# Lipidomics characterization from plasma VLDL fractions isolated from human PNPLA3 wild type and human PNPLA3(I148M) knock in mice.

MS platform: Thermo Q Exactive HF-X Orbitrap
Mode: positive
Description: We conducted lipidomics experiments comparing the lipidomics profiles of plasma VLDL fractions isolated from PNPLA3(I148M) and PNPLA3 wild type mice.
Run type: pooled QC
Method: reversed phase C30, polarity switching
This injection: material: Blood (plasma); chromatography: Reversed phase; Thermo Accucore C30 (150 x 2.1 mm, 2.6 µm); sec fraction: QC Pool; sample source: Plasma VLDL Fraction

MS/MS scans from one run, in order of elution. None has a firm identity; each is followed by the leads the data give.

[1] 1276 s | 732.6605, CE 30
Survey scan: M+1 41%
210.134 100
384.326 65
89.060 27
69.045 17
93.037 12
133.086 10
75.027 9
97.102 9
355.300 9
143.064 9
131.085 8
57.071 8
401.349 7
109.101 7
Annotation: Fragments with one fitting formula: 133.086 C6H13O3+, 131.085 C10H11+, 109.101 C8H13+, 97.102 C7H13+, 89.060 C4H9O2+, 69.045 C3H5N2+. No confident formula. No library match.

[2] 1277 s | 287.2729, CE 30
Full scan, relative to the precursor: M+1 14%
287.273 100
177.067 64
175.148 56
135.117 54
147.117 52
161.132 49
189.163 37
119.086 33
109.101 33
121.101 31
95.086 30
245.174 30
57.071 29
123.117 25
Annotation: Ion formula probably C21H35+. Confidence 0.70.
Fragment ions: 57.071 = C4H9+ | 95.086 = C7H11+ (loss of C14H24) | 109.101 = C8H13+ (loss of C13H22) | 119.086 = C9H11+ (loss of C12H24) | 121.101 = C9H13+ (loss of C12H22) | 123.117 = C9H15+ (loss of C12H20) | 135.117 = C10H15+ (loss of C11H20) | 147.117 = C11H15+ (loss of C10H20) | 161.132 = C12H17+ (loss of C9H18) | 175.148 = C13H19+ (loss of C8H16) | 189.163 = C14H21+ (loss of C7H14) | 287.273 = C21H35+ precursor

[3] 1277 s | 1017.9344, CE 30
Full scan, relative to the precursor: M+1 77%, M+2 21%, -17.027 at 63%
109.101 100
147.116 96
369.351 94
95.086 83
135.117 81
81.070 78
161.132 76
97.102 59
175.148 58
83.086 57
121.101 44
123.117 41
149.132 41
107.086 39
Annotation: Fragments with one fitting formula: 149.132 C11H17+, 135.117 C10H15+, 123.117 C9H15+, 121.101 C9H13+, 109.101 C8H13+, 107.086 C8H11+, 97.102 C7H13+, 95.086 C7H11+, 83.086 C6H11+, 81.070 C6H9+. No confident formula. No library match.

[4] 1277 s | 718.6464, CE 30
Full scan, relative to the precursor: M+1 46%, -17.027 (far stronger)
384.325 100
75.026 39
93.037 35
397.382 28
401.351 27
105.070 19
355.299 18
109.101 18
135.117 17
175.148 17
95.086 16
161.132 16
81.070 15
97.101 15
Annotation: Fragments with one fitting formula: 135.117 C10H15+, 109.101 C8H13+, 105.070 C8H9+, 97.101 C7H13+, 95.086 C7H11+, 81.070 C6H9+. No confident formula. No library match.

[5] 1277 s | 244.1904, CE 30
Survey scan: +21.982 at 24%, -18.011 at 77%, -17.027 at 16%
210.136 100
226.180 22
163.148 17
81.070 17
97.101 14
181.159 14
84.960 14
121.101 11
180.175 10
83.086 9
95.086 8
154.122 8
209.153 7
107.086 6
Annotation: Ion C13H26NO3+, likely [M+H]+ of C13H25NO3; structure open.

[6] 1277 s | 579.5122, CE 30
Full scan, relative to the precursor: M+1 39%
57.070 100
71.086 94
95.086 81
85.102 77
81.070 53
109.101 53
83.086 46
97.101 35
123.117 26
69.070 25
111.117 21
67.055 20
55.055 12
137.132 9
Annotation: Fragments with one fitting formula: 137.132 C10H17+, 123.117 C9H15+, 111.117 C8H15+, 109.101 C8H13+, 97.101 C7H13+, 95.086 C7H11+, 85.102 C6H13+, 83.086 C6H11+, 81.070 C6H9+, 71.086 C5H11+, 69.070 C5H9+, 67.055 C5H7+. No confident formula. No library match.

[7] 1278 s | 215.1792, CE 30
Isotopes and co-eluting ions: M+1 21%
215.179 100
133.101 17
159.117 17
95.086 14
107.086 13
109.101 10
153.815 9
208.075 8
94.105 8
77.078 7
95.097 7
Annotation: Ion formula probably C16H23+. Confidence 0.82.
Candidates, with the chance of each: 4,4,9,9-tetramethyldodeca-1,11-dien-5,7-diyne, C=CCC(C)(C)C#CC#CC(C)(C)CC=C as [M+H]+: 0.16 | CC12C3CC1C1C4C5CC3C5(C)C4(C)C12C as [M+H]+: 0.06 | CC(C)(C1=CC=CC1)C1=CC=CCCCC1 as [M+H]+: 0.04 | 1-(2,6,6-Trimethyl-2-cyclohexen-1-yl)-1,6-heptadien-3-one, C=CCCC(=O)C=CC1C(C)=CCCC1(C)C as [M+H-H2O]+: 0.03 | other: 0.71
Fragment ions: 95.086 = C7H11+ (loss of C9H12) | 107.086 = C8H11+ (loss of C8H12) | 109.101 = C8H13+ (loss of C8H10) | 133.101 = C10H13+ (loss of C6H10) | 159.117 = C12H15+ (loss of C4H8) | 215.179 = C16H23+ precursor

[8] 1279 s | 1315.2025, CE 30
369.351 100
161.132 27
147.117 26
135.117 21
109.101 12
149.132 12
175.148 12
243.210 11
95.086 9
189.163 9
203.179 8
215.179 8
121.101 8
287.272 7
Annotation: The ion is C90H156NO4+. Likely class: Steroids and steroid derivatives. This ion alone may not settle the call. Confidence 0.95.
Fragment ions: 95.086 = C7H11+ | 109.101 = C8H13+ | 121.101 = C9H13+ | 135.117 = C10H15+ | 147.117 = C11H15+ | 149.132 = C11H17+ | 161.132 = C12H17+ | 175.148 = C13H19+ | 189.163 = C14H21+ | 203.179 = C15H23+ | 215.179 = C16H23+ | 243.210 = C18H27+

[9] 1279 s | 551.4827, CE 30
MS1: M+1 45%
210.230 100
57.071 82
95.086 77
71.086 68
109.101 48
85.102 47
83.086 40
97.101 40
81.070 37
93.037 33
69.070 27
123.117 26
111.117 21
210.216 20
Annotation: Fragments with one fitting formula: 123.117 C9H15+, 111.117 C8H15+, 109.101 C8H13+, 97.101 C7H13+, 95.086 C7H11+, 85.102 C6H13+, 83.086 C6H11+, 81.070 C6H9+, 71.086 C5H11+, 69.070 C5H9+. No confident formula. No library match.

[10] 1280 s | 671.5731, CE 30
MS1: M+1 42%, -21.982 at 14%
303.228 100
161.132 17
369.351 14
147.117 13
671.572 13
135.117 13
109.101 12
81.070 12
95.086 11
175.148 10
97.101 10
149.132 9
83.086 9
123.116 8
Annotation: A weak lead: CE 18:2, C45H76O2, [M+Na]+. Confidence 0.55.
Fragment ions: 81.070 = C6H9+ | 83.086 = C6H11+ | 95.086 = C7H11+ | 97.101 = C7H13+ | 109.101 = C8H13+ | 123.116 = C9H15+ | 135.117 = C10H15+ | 147.117 = C11H15+ | 149.132 = C11H17+ | 161.132 = C12H17+ | 175.148 = C13H19+ | 369.351 = C27H45+ | 671.572 = C45H76NaO2+ precursor

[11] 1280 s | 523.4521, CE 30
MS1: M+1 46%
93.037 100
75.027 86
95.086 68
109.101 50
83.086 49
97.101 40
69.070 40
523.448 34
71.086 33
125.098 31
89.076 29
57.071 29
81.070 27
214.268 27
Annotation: Fragments with one fitting formula: 109.101 C8H13+, 97.101 C7H13+, 95.086 C7H11+, 83.086 C6H11+, 81.070 C6H9+, 71.086 C5H11+, 69.070 C5H9+. No confident formula. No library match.

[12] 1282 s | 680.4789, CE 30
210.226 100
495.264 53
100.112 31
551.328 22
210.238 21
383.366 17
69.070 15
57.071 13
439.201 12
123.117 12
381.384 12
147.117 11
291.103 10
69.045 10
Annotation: Ion formula probably C42H67NO4P+. This ion alone may not settle the call. The spectrum may be mixed.

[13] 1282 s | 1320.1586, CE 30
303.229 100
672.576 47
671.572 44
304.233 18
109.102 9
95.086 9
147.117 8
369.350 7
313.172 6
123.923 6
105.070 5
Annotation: Ion formula probably C90H152NaO4+. Some main peaks are unassigned, so the spectrum may be mixed.

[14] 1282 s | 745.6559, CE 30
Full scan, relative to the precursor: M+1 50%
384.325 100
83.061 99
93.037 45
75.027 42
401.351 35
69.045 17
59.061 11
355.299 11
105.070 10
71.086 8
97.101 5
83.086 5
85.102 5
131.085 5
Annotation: Fragments with one fitting formula: 131.085 C10H11+, 105.070 C8H9+, 97.101 C7H13+, 85.102 C6H13+, 83.061 C4H7N2+, 71.086 C5H11+, 69.045 C3H5N2+. No confident formula. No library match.

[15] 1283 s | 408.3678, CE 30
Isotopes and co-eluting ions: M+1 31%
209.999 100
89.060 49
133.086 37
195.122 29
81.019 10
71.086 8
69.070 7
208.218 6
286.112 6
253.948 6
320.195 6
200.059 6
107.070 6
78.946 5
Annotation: The ion is C22H50NO5+. Likely class: Organooxygen compounds. This scan alone may not settle the call. Confidence 0.97.
Fragment ions: 69.070 = C5H9+ | 71.086 = C5H11+ | 81.019 = CH5O4+ | 107.070 = C4H11O3+ | 195.122 = C8H19O5+
